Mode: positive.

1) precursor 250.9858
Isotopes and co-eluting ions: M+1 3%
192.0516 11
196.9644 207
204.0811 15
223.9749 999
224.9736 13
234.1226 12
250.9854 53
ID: Likely inorganic or metal-containing ion. Retention 6 s. CE 18.

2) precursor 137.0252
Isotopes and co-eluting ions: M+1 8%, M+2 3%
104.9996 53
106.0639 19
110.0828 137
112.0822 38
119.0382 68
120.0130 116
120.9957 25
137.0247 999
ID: Losses from the precursor: CH4O to 104.9996. Retention 22 s. CE 8.5.

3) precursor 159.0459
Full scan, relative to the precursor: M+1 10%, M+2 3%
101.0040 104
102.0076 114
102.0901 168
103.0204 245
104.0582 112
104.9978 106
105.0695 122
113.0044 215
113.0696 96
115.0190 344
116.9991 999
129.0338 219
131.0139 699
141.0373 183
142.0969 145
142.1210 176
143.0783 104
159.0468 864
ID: Losses from the precursor: C2H4 to 131.0139, C3H6 to 116.9991, C2H6O to 113.0044. By mass alone: 113.0696 C5H9N2O+. Retention 52 s. CE 10.

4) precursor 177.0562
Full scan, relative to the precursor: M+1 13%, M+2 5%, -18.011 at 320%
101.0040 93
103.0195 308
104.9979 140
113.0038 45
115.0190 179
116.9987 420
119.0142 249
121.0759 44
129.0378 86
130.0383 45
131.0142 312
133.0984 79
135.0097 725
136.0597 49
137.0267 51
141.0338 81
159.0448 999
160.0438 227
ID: Likely aluminium adduct ion: AlC5H12NO4+. Retention 53 s. CE 11.7.

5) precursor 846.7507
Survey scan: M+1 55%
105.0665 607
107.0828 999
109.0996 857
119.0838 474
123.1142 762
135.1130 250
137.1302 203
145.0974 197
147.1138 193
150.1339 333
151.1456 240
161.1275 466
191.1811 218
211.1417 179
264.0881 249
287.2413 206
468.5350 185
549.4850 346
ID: Tentative composition C53H100NO6+. A better scan would help confirm this. Some main peaks are unassigned, so the spectrum may be mixed. Retention 61 s. CE 65.

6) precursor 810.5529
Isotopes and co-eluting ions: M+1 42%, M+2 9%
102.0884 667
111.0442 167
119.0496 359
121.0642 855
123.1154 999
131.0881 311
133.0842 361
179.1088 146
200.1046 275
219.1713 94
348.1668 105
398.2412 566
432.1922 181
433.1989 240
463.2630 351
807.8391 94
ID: By mass alone: 133.0842 C6H13O3+, 123.1154 C9H15+. Commonly read as 133.0842 (polyethylene glycol unit), though other structures fit. Retention 63 s. CE 62.

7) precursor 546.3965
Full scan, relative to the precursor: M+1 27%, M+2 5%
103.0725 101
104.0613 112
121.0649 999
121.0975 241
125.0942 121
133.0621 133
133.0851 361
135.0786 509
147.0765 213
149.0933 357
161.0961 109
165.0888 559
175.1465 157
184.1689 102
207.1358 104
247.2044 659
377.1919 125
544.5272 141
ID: By mass alone: 133.0851 C6H13O3+. Commonly read as 133.0851 (polyethylene glycol unit), though other structures fit. Retention 65 s. CE 41.

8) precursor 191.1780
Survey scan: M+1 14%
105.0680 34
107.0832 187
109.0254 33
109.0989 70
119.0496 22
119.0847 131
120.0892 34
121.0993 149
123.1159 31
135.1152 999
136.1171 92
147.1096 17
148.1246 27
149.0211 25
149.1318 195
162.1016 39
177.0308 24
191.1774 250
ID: Ion formula C14H23+; adduct and structure open. A better scan would help confirm this. Retention 65 s. CE 13.
Peak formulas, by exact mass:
  191.1774 C14H23+ precursor
  149.1318 C11H17+ (loss of C3H6)
  135.1152 C10H15+ (loss of C4H8)
  121.0993 C9H13+ (loss of C5H10)
  119.0847 C9H11+ (loss of C5H12)

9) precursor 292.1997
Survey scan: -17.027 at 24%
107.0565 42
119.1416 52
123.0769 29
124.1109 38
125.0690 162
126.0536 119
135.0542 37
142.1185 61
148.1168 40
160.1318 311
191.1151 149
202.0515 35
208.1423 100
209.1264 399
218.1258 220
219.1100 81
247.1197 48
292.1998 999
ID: Tentative composition C16H26N3O2+. Possibly formed in the source. Retention 66 s. CE 21.
Peak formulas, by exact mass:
  292.1998 C16H26N3O2+ precursor
  219.1100 C12H15N2O2+ (loss of C4H11N)
  218.1258 C12H16N3O+ (loss of C4H10O)
  209.1264 C11H17N2O2+ (loss of C5H9N)
  208.1423 C11H18N3O+ (loss of C5H8O)
  191.1151 C11H15N2O+
  160.1318 C8H18NO2+
  135.0542 C7H7N2O+
  126.0536 C6H8NO2+
  125.0690 C6H9N2O+
  124.1109 C8H14N+

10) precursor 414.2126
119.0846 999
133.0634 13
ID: Tentatively CC(C)(C)C(=O)Nc1cc(NC(=O)C(C)(C)C)cc(NC(=O)C(C)(C)C)c1 (C21H33N3O3, [M+K]+). This ion alone may not settle the call. Retention 66 s. CE 31.
Peak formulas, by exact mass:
  119.0846 C9H11+

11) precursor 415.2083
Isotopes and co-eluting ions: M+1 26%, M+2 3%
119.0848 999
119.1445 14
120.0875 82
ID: Tentative composition C24H31O6+. Retention 68 s. CE 31.
Possible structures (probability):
  Schizandrin, COc1cc2c(c(OC)c1OC)-c1c(cc(OC)c(OC)c1OC)CC(C)(O)C(C)C2 as [M+H-H2O]+: 0.27
  Dimethyldibenzylidene sorbitol, Cc1ccc(C2OC3COC(c4ccc(C)c(C)c4)OC3C(C(O)CO)O2)cc1C as [M+H]+: 0.04
  something else: 0.69
Peak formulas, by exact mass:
  119.0848 C9H11+

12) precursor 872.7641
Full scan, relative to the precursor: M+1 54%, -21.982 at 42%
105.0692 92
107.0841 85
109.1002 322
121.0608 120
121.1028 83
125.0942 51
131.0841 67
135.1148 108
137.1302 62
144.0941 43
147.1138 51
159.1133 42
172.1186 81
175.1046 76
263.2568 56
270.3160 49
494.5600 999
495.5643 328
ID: Tentative composition C55H102NO6+. Likely class: Glycerolipids. Retention 68 s. CE 67.
Peak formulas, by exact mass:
  494.5600 C34H72N+
  135.1148 C10H15+
  131.0841 C10H11+
  125.0942 C8H13O+
  109.1002 C8H13+
  107.0841 C8H11+
  105.0692 C8H9+

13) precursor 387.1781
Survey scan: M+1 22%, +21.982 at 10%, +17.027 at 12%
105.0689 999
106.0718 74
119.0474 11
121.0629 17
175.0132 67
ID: Tentatively Cc1ccc(C2OC3COC(c4ccc(C)cc4)OC3C(C(O)CO)O2)cc1 or a related isomer (C22H26O6, [M+H]+). Retention 68 s. CE 29.
Possible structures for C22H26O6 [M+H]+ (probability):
  Cc1ccc(C2OC3COC(c4ccc(C)cc4)OC3C(C(O)CO)O2)cc1: 0.39
  Cc1ccccc1C1OC2COC(c3ccccc3C)OC2C(C(O)CO)O1: 0.03
  something else: 0.58
Peak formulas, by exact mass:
  105.0689 C8H9+

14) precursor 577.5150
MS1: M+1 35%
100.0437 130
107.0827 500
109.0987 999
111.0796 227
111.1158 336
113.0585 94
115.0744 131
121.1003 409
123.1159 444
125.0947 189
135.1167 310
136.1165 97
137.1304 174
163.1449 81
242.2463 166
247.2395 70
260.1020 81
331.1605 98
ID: Tentative composition C37H69O4+. A better scan would help confirm this. Retention 81 s. CE 44.

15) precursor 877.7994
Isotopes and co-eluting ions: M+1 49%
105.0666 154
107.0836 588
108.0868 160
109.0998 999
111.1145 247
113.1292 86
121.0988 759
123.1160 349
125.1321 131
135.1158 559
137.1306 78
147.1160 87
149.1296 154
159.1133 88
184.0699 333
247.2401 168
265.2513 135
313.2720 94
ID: By mass alone: 135.1158 C10H15+, 123.1160 C9H15+, 109.0998 C8H13+. Retention 83 s. CE 68.

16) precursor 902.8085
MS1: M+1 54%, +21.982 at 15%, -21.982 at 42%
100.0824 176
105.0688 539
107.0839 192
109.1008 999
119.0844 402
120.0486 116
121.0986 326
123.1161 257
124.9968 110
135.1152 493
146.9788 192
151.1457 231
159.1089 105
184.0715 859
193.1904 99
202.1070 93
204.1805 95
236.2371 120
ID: By mass alone: 135.1152 C10H15+, 123.1161 C9H15+, 119.0844 C9H11+, 105.0688 C8H9+. Retention 94 s. CE 70.

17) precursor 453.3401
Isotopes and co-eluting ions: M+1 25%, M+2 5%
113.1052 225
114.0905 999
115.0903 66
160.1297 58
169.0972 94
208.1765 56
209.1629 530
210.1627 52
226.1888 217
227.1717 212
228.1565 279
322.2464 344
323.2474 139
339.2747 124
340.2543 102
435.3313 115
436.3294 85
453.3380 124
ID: By mass alone: 114.0905 C6H12NO+. Formula candidates: C24H45N4O4+ (42% of fragment height). Retention 101 s. CE 33.8.

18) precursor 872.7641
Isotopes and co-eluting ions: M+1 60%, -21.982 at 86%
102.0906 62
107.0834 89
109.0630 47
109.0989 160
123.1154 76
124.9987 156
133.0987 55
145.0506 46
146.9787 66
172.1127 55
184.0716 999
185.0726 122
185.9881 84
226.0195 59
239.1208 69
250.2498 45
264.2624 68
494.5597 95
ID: By mass alone: 123.1154 C9H15+, 102.0906 C5H12NO+. Retention 102 s. CE 67.

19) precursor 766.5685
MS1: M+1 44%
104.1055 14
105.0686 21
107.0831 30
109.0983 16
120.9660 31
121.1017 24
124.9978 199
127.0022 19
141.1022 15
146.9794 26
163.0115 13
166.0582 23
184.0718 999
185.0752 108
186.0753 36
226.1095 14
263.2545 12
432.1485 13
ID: Tentative composition C44H81NO7P+. This ion alone may not settle the call. Retention 108 s. CE 59.
Peak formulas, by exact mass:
  184.0718 C5H15NO4P+
  124.9978 C2H6O4P+

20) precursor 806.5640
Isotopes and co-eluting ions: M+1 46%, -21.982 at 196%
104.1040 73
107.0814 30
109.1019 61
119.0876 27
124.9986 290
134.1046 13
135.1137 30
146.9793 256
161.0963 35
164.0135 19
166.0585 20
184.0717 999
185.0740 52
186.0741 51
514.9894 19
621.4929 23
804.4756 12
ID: Tentative composition C44H82NNaO8P+. This ion alone may not settle the call. Retention 112 s. CE 62.

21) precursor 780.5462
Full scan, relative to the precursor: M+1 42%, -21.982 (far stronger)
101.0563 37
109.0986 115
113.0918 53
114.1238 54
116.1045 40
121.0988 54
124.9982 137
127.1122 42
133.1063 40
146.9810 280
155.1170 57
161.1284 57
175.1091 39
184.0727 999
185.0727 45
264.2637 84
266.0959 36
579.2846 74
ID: Ion formula C42H80NNaO8P+; adduct and structure open. This ion alone may not settle the call. Retention 118 s. CE 60.

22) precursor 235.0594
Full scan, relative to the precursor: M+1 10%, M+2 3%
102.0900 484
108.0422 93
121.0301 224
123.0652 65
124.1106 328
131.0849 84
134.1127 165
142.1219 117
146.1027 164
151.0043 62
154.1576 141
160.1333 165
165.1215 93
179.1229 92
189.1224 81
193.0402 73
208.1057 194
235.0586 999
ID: By mass alone: 123.0652 C5H7N4+, 102.0900 C5H12NO+. Retention 120 s. CE 16.

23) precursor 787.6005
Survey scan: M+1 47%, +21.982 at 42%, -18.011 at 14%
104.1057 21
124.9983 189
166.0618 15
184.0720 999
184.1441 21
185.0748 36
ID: Tentative composition C44H85NO8P+. What was isolated is the M+1 isotope of that ion. Retention 127 s. CE 61.

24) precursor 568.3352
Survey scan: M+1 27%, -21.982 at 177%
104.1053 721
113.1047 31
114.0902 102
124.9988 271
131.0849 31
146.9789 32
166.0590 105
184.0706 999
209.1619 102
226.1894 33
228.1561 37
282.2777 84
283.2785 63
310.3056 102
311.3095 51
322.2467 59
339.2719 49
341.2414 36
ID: A weak lead: LPC 22:6, C30H50NO7P, [M+H]+. This spectrum alone may not be enough to confirm it. Retention 133 s. CE 43.
Peak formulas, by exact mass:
  322.2467 C16H37NO3P+
  184.0706 C5H15NO4P+
  124.9988 C2H6O4P+
  114.0902 C6H12NO+
  104.1053 C5H14NO+

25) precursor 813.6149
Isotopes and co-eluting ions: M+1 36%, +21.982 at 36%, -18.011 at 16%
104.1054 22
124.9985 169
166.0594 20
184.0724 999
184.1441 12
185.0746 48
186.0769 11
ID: [M+H]+ of PC 38:3, C46H86NO8P. What was isolated is the M+1 isotope of that ion. Retention 139 s. CE 63.

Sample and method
Organism or sample type: Homo sapiens
Mass spectrometer: Agilent 6550 QTOF
Material: follicular fluid
Clinical group: unexplained infertility
Method: HILIC positive mode
Run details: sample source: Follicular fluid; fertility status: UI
Title: Dysregulated Follicular Fluid Metabolism in Women with Unexplained Infertility
